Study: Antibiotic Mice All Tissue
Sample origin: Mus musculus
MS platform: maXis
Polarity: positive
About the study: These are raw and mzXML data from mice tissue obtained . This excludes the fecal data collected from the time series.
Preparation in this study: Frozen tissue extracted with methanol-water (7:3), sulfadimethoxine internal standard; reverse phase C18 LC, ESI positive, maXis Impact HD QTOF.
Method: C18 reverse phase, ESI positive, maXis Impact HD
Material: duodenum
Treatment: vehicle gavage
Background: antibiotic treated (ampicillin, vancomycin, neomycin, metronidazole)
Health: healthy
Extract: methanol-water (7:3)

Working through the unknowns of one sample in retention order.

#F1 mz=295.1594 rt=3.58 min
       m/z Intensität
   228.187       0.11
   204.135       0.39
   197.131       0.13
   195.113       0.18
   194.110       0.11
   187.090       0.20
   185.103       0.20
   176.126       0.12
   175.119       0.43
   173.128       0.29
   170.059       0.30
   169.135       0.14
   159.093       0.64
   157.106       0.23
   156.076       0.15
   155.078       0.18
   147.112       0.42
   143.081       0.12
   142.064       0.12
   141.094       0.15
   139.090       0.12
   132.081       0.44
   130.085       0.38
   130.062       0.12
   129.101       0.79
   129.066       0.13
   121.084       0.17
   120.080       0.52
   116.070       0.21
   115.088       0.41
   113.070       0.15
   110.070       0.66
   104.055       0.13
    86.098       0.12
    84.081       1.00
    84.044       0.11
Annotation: Small ions: 132.081 C9H10N+, 116.070 C5H10NO2+, 84.081 C5H10N+. Often a marker: 84.081 (lysine or pipecolate immonium); isomers are possible.

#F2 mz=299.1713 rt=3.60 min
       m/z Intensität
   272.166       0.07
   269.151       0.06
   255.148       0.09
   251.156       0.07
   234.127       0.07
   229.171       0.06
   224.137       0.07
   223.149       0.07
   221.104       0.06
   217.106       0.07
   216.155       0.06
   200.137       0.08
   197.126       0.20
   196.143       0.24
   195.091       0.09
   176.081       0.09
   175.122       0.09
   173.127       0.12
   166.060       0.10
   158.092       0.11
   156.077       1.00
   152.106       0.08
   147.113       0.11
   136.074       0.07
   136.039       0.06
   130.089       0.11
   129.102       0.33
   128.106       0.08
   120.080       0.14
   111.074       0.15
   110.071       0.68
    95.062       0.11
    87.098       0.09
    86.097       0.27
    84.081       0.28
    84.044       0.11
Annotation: Small ions: 86.097 C5H12N+, 84.081 C5H10N+. Often a marker: 86.097 (leucine or isoleucine immonium), 84.081 (lysine or pipecolate immonium); isomers are possible. Ranked ion formulas (unconfirmed): C13H23N4O4+ (79% of fragment height).

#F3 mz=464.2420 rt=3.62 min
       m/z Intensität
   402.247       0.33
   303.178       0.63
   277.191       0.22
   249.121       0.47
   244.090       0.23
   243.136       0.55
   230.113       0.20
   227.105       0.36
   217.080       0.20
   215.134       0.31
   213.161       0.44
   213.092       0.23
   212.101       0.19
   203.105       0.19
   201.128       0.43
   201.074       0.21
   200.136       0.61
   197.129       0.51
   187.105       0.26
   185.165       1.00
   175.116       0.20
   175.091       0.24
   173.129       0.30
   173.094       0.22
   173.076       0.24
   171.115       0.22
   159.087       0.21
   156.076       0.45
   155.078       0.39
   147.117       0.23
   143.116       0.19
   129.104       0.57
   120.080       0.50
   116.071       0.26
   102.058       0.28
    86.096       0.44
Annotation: Small ions: 147.117 C11H15+, 120.080 C8H10N+, 116.071 C5H10NO2+, 86.096 C5H12N+. Often a marker: 120.080 (phenylalanine immonium), 86.096 (leucine or isoleucine immonium); isomers are possible.

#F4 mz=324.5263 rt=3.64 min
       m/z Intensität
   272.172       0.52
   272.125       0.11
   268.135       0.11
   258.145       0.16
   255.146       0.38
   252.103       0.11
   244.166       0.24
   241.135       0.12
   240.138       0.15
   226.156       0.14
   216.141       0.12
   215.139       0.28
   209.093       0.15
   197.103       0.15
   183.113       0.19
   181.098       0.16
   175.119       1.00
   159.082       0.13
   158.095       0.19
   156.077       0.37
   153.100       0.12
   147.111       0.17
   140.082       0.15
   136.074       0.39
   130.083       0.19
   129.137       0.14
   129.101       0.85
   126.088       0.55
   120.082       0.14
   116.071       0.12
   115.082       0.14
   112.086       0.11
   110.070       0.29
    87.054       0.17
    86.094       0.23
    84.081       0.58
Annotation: Small ions: 120.082 C8H10N+, 116.071 C5H10NO2+, 87.054 C3H7N2O+, 84.081 C5H10N+. Often a marker: 84.081 (lysine or pipecolate immonium); isomers are possible.

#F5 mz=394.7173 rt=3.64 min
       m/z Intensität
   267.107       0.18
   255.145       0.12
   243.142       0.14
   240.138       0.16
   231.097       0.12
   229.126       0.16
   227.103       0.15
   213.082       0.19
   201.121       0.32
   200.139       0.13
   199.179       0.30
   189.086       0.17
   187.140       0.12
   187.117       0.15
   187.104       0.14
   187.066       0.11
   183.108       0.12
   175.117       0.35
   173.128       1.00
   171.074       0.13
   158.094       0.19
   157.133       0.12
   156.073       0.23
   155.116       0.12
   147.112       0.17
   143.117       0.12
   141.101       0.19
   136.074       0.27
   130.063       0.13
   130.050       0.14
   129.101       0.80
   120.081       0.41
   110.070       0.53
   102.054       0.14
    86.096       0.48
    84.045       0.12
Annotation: Small ions: 147.112 C6H15N2O2+, 120.081 C8H10N+, 102.054 C4H8NO2+, 86.096 C5H12N+, 84.045 C4H6NO+. Often a marker: 120.081 (phenylalanine immonium), 86.096 (leucine or isoleucine immonium); isomers are possible.

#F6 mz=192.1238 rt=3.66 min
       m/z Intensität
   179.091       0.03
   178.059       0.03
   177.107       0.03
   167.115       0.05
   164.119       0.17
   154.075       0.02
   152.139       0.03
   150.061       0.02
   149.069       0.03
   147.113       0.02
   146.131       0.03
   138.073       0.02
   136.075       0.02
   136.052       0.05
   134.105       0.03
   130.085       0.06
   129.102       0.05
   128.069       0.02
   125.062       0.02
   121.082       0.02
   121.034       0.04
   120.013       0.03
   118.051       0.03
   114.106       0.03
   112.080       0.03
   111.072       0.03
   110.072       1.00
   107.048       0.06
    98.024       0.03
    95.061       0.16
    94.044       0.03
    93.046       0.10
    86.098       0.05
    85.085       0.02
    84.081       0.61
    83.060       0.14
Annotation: Small ions: 95.061 C5H7N2+, 86.098 C5H12N+, 84.081 C5H10N+. Often a marker: 84.081 (lysine or pipecolate immonium); isomers are possible. Ranked ion formulas (unconfirmed): C9H14N5+ (64% of fragment height).

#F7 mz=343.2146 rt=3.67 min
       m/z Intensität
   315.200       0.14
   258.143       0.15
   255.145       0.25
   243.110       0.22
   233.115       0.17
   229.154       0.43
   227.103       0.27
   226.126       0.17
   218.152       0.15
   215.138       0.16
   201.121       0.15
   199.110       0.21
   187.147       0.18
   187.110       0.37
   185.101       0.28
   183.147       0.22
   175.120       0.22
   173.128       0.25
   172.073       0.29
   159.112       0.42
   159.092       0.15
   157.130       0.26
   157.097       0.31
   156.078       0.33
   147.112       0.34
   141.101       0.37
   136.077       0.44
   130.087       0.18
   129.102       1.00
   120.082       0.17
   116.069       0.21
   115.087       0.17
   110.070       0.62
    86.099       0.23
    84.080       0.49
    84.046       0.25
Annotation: Small ions: 116.069 C5H10NO2+, 115.087 C5H11N2O+, 84.080 C5H10N+. Often a marker: 84.080 (lysine or pipecolate immonium); isomers are possible.

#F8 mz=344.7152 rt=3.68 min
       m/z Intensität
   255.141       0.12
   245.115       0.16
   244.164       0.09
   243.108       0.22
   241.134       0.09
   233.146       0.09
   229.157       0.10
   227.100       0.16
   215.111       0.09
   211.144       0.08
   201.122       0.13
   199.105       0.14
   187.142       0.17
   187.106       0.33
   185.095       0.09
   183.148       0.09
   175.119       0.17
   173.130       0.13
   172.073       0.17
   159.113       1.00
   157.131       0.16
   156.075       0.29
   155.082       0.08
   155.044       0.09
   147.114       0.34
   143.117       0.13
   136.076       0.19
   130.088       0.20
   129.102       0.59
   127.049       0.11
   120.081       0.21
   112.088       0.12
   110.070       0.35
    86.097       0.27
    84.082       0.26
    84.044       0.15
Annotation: Small ions: 120.081 C8H10N+, 86.097 C5H12N+, 84.082 C5H10N+, 84.044 C4H6NO+. Often a marker: 120.081 (phenylalanine immonium), 86.097 (leucine or isoleucine immonium), 84.082 (lysine or pipecolate immonium); isomers are possible.
